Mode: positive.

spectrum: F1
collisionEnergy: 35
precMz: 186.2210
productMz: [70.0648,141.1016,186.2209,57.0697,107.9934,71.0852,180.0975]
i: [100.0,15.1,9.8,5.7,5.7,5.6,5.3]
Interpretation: Main product ions: 71.0852 C5H11+, 57.0697 C4H9+. Composition C12H28N+; not identified further. The spectrum may be mixed. Retention 497 s.

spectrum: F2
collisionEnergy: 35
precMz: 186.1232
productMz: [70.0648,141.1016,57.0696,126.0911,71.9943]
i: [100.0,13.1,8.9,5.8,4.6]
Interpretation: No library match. No formula scored well. Mass differences fit CH3NO to 141.1016. Retention 497 s.

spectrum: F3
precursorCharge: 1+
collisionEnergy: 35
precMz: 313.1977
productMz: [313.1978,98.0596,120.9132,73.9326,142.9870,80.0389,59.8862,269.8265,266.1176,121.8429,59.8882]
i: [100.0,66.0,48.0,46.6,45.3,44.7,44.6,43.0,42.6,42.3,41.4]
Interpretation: Ion formula probably C13H25N6O3+. A better scan would help confirm this. Much of the strong signal is not assigned to this ion. Retention 498 s.

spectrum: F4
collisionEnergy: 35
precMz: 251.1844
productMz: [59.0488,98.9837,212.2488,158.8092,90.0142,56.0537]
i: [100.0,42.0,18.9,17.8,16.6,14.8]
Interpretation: Ion formula probably C12H27O5+. A better scan would help confirm this. Much of the strong signal is not assigned to this ion. Retention 498 s.

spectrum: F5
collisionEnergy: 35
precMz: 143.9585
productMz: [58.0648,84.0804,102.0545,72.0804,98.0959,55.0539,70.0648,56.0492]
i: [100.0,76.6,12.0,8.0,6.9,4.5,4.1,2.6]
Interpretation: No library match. No formula scored well. The spectrum may be mixed. Retention 500 s.

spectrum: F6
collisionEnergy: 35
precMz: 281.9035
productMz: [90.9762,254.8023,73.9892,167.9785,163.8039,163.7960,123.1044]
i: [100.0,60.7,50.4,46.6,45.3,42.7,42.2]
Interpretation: Likely inorganic or metal-containing ion. Retention 500 s.

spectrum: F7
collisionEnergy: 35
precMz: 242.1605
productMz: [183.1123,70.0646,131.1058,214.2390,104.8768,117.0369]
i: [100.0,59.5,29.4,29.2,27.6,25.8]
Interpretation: Ion C10H20N5O2+, likely [M+H]+ of C10H19N5O2; structure open. A better scan would help confirm this. Retention 501 s.
Ranked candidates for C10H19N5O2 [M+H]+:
14% NC(=O)C1CCCN1C(=O)CCCN=C(N)N (in silico)
4% NC(N)=NCCCC(=O)NC(=O)C1CCCN1 (in silico)
82% other

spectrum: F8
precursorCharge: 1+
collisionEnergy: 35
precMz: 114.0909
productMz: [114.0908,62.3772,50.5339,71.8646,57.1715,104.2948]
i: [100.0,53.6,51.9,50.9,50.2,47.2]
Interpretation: Composition C6H12NO+; not identified further. A better scan would help confirm this. Much of the strong signal is not assigned to this ion. Retention 501 s.

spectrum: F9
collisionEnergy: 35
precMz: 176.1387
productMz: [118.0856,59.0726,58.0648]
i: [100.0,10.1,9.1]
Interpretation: Ion formula probably C7H18N3O2+. Retention 503 s.

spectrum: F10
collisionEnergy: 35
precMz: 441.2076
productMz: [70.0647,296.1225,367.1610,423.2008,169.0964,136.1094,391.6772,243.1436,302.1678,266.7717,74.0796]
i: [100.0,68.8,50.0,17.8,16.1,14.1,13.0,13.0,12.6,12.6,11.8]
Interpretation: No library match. No formula scored well. Retention 505 s.

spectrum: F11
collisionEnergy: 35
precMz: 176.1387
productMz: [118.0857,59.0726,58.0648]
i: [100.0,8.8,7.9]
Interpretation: Ion formula probably C7H18N3O2+. Retention 506 s.

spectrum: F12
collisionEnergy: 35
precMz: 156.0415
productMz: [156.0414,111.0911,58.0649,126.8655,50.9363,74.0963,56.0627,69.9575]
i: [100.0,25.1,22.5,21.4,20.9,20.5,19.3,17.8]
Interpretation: Ion formula probably C3H11NO4P+. A better scan would help confirm this. Retention 507 s.

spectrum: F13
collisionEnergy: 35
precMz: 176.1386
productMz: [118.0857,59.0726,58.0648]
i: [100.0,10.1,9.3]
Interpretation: Ion formula probably C7H18N3O2+. Retention 510 s.

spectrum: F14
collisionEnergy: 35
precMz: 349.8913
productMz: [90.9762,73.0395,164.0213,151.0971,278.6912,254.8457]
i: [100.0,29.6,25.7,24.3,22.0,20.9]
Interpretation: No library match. No formula scored well. Retention 512 s.

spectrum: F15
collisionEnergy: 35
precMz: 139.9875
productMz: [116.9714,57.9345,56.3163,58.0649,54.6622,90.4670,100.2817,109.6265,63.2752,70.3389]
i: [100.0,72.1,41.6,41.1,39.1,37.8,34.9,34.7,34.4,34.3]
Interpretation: Likely inorganic or metal-containing ion. The spectrum may be mixed. Retention 514 s.

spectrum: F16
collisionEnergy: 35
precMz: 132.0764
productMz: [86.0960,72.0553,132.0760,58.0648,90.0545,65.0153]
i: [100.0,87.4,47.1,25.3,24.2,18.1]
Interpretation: Ion C4H10N3O2+, likely [M+H]+ of C4H9N3O2; structure open. Retention 515 s.
Ranked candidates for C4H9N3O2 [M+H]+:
20% 3-Guanidinopropionic acid, NC(N)=NCCC(=O)O
5% (diaminomethylideneamino)methyl acetate, CC(=O)OCN=C(N)N
4% 3-(hydrazinylmethylideneamino)propanoic acid, NN=CNCCC(=O)O
71% other

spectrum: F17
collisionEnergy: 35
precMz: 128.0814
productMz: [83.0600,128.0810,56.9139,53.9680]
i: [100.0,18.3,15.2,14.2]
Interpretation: Ion C5H10N3O+, likely [M+H]+ of C5H9N3O; structure open. Retention 515 s.

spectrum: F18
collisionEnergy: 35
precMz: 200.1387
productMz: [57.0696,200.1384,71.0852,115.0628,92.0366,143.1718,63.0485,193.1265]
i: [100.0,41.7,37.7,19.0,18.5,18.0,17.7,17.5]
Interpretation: Ion formula probably C9H18N3O2+. A better scan would help confirm this. The spectrum may be mixed. Retention 515 s.

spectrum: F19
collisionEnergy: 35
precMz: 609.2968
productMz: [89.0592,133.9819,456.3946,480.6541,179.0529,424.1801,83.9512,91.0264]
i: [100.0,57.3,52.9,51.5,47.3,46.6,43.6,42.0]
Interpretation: Ion formula probably C26H41N8O9+. A better scan would help confirm this. The spectrum may be mixed. Retention 515 s.

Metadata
Organism or sample type: Homo sapiens
Mass spectrometer: Obitrap ID-X Tribrid
Study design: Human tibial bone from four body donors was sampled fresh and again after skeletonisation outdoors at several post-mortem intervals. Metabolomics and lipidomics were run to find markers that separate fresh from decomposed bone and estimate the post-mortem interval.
Material: tibial bone
Decomposition stage: Skeletonised
Time: 219 days post-mortem
Method: HILIC, positive ESI, metabolomics
Clinical group: deceased body donor
Dataset: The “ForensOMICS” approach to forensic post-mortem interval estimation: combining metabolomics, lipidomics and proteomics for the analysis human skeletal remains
